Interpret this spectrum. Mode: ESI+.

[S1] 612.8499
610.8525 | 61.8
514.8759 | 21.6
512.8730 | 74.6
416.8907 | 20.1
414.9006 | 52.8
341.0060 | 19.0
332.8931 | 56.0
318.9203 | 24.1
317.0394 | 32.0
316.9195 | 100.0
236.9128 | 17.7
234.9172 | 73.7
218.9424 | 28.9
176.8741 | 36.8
Reads as inorganic or metal-containing ion. Confidence 0.80. RT 0.5 min.

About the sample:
Source: Rattus norvegicus
Preparation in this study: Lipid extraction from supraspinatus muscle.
Study design: Rats received bilateral rotator cuff tears of the supraspinatus muscle. Muscle lipidomes were profiled at 0, 10, 30 and 60 days after surgery to follow changes over time.
Material: supraspinatus muscle
Time: 30 days after surgery
Setting: left shoulder
Health: rotator cuff tear
Study: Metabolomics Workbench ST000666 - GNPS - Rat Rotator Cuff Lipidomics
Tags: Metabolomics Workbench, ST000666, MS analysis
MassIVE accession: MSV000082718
